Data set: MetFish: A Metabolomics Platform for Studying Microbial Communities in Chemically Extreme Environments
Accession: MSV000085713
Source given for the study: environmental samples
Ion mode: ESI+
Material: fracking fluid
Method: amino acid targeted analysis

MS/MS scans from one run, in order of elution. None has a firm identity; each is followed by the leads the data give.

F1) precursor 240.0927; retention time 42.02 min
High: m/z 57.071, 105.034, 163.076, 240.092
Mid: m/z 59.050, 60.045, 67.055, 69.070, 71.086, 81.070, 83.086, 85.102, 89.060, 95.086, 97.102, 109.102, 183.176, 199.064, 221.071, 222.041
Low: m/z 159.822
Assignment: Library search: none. Formula: undetermined. Low-mass fragments fit 109.102 C8H13+, 95.086 C7H11+, 71.086 C5H11+, 60.045 C2H6NO+, 59.050 C3H7O+, 57.071 C4H9+.

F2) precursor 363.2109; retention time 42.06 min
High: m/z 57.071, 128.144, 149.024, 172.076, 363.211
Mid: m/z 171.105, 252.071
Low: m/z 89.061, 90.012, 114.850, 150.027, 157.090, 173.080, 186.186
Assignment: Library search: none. Formula: undetermined. Low-mass fragments fit 128.144 C8H18N+, 89.061 C4H9O2+, 57.071 C4H9+.

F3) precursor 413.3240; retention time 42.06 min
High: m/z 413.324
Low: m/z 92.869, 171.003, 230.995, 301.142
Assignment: Ion formula C22H46NaO5+; adduct and structure open. Another ion of the same compound would help confirm this.

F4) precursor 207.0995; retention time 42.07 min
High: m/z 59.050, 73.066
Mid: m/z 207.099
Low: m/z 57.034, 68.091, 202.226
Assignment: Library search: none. Formula: undetermined. Low-mass fragments fit 73.066 C4H9O+, 59.050 C3H7O+.

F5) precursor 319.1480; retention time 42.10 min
High: m/z 172.076 [C11H10NO+], 319.148 [C17H23N2O2S+ (precursor)]
Mid: m/z 84.082 [C5H10N+ tetrahydropyridinium (piperidine type)], 157.089 [C11H11N+•], 171.105
Low: m/z 57.071, 170.097, 173.079, 174.092, 185.115, 186.092, 221.051, 304.125
Assignment: [M+H]+ of C17H22N2O2S, probably N,N-dimethyl-5-piperidin-1-ylsulfonylnaphthalen-1-amine, CN(C)c1cccc2c(S(=O)(=O)N3CCCCC3)cccc12. (p = 0.73).
Possible structures for C17H22N2O2S [M+H]+ (probability): N,N-dimethyl-5-piperidin-1-ylsulfonylnaphthalen-1-amine, CN(C)c1cccc2c(S(=O)(=O)N3CCCCC3)cccc12, p=73%; not listed, p=27%

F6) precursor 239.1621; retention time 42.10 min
High: m/z 57.071 [C4H9+], 59.050 [C3H7O+], 71.086 [C5H11+], 81.071 [C6H9+], 83.086 [C6H11+], 95.086 [C7H11+], 105.034, 109.102 [C8H13+], 163.076, 239.162 [C12H24NaO3+ (precursor)]
Mid: m/z 56.965, 67.055 [C5H7+], 69.071 [C5H9+], 85.102 [C6H13+], 128.014, 156.974, 221.072
Assignment: Tentative composition C12H24NaO3+. The call may need more than this one scan. (p = 0.62)

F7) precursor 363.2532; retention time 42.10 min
High: m/z 57.071 [C4H9+], 128.144, 149.024 [C8H5O3+], 172.076
Mid: m/z 157.089, 171.105, 252.069
Low: m/z 59.887, 85.103, 89.061, 150.027, 151.097 [C6H15O4+], 251.046
Assignment: Tentatively Diheptyl phthalate, CCCCCCCOC(=O)c1ccccc1C(=O)OCCCCCCC or a related isomer (C22H34O4, [M+H]+). Likely class: Benzene and substituted derivatives. (p = 0.64).
Possible structures for C22H34O4 [M+H]+ (probability): Diisoheptyl phthalate, CC(C)CCCCOC(=O)c1ccccc1C(=O)OCCCCC(C)C, p=21%; Diheptyl phthalate, CCCCCCCOC(=O)c1ccccc1C(=O)OCCCCCCC, p=17%; not listed, p=62%

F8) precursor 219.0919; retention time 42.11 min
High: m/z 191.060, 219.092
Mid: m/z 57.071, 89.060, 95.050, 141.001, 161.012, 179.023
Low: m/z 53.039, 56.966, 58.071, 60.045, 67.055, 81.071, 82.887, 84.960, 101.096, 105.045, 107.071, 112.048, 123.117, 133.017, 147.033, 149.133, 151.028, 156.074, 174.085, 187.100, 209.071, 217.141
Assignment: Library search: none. Formula: undetermined. Low-mass fragments fit 105.045 C6H5N2+, 89.060 C4H9O2+, 81.071 C6H9+, 67.055 C5H7+, 60.045 C2H6NO+, 57.071 C4H9+, 53.039 C4H5+.

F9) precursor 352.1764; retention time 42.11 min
High: m/z 69.071 [C5H9+], 167.994 [C7H6NS2+], 334.166 [C19H28NS2+ loss of H2O]
Mid: m/z 57.071 [C4H9+], 71.086 [C5H11+], 83.086 [C6H11+], 97.102 [C7H13+], 111.117 [C8H15+], 209.048, 219.055
Low: m/z 55.055 [C4H7+], 62.977, 64.061, 81.071 [C6H9+], 85.102, 109.102 [C8H13+], 168.997, 265.318, 279.125 [C16H23S2+ loss of C3H7NO], 279.953, 280.128
Assignment: Tentatively 1-(1,3-benzothiazol-2-ylsulfanyl)dodecan-2-ol, CCCCCCCCCCC(O)CSc1nc2ccccc2s1 or a related isomer (C19H29NOS2, [M+H]+). (p = 0.53).
Possible structures for C19H29NOS2 [M+H]+ (probability): 1-(1,3-benzothiazol-2-ylsulfanyl)dodecan-2-ol, CCCCCCCCCCC(O)CSc1nc2ccccc2s1, p=33%; CCCCCCCCCC(C)(O)CSc1nc2ccccc2s1 (in silico), p=3%; not listed, p=64%

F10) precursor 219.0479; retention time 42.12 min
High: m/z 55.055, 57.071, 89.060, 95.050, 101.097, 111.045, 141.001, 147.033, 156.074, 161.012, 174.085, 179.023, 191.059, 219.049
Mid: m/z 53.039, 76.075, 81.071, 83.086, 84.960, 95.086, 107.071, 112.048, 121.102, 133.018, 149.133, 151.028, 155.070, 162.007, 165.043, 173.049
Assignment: Tentative composition C12H11O2S+. The call may need more than this one scan.

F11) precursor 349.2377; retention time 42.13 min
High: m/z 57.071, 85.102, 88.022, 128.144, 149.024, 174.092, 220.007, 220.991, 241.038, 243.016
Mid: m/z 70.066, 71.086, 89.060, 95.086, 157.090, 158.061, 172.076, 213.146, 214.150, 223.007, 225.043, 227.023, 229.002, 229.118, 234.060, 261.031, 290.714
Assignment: Ion formula C21H33O4+; adduct and structure open.

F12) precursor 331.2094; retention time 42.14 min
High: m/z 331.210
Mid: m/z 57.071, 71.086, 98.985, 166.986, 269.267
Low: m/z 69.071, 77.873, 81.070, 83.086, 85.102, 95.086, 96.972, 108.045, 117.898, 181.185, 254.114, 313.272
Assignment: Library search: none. Formula: undetermined. Low-mass fragments fit 108.045 C6H6NO+, 95.086 C7H11+, 85.102 C6H13+, 83.086 C6H11+, 81.070 C6H9+, 71.086 C5H11+, 69.071 C5H9+, 57.071 C4H9+.

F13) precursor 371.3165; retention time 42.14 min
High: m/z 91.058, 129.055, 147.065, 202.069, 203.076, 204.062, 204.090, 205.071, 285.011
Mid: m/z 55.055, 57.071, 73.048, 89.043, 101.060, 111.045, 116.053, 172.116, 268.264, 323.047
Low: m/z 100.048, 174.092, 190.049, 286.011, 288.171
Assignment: Ion formula C22H43O4+; adduct and structure open. This scan alone may not settle the call. Much of the strong signal is not assigned to this ion.

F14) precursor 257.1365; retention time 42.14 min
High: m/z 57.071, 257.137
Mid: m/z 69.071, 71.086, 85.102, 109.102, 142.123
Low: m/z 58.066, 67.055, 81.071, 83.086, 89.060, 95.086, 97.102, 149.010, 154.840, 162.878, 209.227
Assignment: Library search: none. Formula: undetermined. Low-mass fragments fit 97.102 C7H13+, 95.086 C7H11+, 89.060 C4H9O2+, 85.102 C6H13+, 83.086 C6H11+, 81.071 C6H9+, 71.086 C5H11+, 69.071 C5H9+, 67.055 C5H7+, 58.066 C3H8N+, 57.071 C4H9+.

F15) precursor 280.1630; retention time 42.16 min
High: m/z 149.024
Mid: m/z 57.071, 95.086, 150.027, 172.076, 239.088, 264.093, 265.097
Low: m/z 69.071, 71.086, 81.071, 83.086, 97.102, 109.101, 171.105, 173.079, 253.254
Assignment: Likely formula C16H22O4 ([M+H]+, ion C16H23O4+). Likely class: Benzene and substituted derivatives. The selected precursor is its M+1 isotope peak. (p = 0.75)
